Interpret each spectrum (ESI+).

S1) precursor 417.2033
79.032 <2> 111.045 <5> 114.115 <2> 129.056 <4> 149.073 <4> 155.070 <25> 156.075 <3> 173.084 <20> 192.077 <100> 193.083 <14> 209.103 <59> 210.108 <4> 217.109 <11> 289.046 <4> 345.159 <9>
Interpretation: Ion formula probably C18H25N8O4+. This ion alone may not settle the call. Retention 49 s.
Peaks:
  111.045 C6H7O2+
  149.073 C8H9N2O+
  192.077 C9H10N3O2+
  209.103 C9H13N4O2+
  217.109 C11H13N4O+
  289.046 C9H5N8O4+

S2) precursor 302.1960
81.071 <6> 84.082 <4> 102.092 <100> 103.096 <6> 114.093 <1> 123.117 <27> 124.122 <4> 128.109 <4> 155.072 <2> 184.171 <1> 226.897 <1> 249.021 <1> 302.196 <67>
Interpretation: Tentatively CC1(C)CC(OC(=O)CCC(=O)O)CC(C)(C)N1CCO (C15H27NO5, [M+H]+). Retention 46 s.
Peaks:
  81.071 C6H9+
  102.092 C5H12NO+
  123.117 C9H15+
  302.196 precursor
Possible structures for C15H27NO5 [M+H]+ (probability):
  CC1(C)CC(OC(=O)CCC(=O)O)CC(C)(C)N1CCO (66%)
  CC1(C)CC(O)CC(C)(C)N1CCOC(=O)CCC(=O)O (5%)
  CCON1C(C)(C)CC(OC(=O)CCC(=O)O)CC1(C)C (4%)
  CC(O)N1C(C)(C)CC(OC(=O)CCC(=O)O)CC1(C)C (3%)
  something else (22%)

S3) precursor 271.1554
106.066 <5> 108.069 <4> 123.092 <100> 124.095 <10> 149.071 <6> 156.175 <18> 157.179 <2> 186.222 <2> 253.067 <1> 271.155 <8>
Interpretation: Ion formula probably C15H19N4O+. Retention 50 s.
Peaks:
  106.066 C7H8N+
  123.092 C7H11N2+
  149.071 C8H9N2O+
  271.155 precursor
Possible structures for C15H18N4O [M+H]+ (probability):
  1,3-bis(5-amino-2-methylphenyl)urea, Cc1ccc(N)cc1NC(=O)Nc1cc(N)ccc1C (45%)
  1,3-bis(3-amino-4-methylphenyl)urea, Cc1ccc(NC(=O)Nc2ccc(C)c(N)c2)cc1N (5%)
  1,3-bis(3-amino-2-methylphenyl)urea, Cc1c(N)cccc1NC(=O)Nc1cccc(N)c1C (3%)
  something else (47%)

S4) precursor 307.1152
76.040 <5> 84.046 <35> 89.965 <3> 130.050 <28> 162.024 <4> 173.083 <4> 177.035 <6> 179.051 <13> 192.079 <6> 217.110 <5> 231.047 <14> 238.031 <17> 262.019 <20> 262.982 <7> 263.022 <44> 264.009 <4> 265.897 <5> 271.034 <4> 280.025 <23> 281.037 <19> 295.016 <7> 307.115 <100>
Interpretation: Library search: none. Formula: undetermined. By mass alone: 84.046 C4H6NO+, 76.040 C2H6NO2+. Commonly read as 84.046 (glutamate or glutamine fragment), though other structures fit. Retention 45 s.

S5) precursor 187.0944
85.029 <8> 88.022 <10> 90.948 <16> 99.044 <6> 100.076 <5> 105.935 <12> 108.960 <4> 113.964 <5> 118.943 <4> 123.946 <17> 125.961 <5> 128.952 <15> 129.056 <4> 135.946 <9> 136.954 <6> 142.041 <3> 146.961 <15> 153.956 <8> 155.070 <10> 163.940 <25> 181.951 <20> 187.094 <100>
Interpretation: Reads as inorganic or metal-containing ion. Retention 44 s.

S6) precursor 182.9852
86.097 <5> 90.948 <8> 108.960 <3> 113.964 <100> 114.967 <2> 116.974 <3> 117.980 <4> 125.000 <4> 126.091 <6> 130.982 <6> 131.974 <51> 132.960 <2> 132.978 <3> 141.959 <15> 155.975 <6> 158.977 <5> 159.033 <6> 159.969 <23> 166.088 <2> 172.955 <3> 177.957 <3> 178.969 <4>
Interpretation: Reads as inorganic or metal-containing ion. Retention 47 s.

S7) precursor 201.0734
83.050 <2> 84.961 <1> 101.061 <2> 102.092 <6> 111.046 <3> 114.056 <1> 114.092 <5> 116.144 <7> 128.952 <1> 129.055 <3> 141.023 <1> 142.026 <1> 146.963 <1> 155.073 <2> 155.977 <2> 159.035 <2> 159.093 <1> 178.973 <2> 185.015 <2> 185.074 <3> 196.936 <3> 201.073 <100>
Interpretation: Ion formula probably C7H14NaO5+. The call may need more than this one scan. Retention 44 s.

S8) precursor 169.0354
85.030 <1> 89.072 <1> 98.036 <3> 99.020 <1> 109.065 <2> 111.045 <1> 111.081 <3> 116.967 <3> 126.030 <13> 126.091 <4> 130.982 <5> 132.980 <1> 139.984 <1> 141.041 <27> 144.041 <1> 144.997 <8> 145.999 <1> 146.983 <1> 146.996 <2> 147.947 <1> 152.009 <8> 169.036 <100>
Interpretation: Tentatively Uric acid, O=c1[nH]c(=O)c2[nH]c(O)nc2[nH]1 (C5H4N4O3, [M+H]+). Class: Imidazopyrimidines. Retention 45 s.
Peaks:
  98.036 C3H4N3O+
  126.030 C4H4N3O2+
  141.041 C4H5N4O2+
  169.036 precursor
Possible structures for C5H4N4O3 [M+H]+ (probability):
  Uric acid, O=c1[nH]c(=O)c2[nH]c(O)nc2[nH]1 (61%)
  2,4-dihydro-1H-pyrazolo[4,3-d]pyrimidine-3,5,7-trione, O=c1[nH]c(=O)c2[nH][nH]c(=O)c2[nH]1 (13%)
  something else (26%)

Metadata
Organism: Homo sapiens
Mass spectrometer: Q Exactive
Study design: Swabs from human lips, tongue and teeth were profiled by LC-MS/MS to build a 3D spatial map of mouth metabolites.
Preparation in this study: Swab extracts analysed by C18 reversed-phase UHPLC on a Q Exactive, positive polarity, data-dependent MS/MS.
Method: C18 RP-UHPLC, Q Exactive, positive mode
Material: mouth swab
Data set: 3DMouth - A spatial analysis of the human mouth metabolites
Tags: Human, Swab, Mouth, Teeth
Accession: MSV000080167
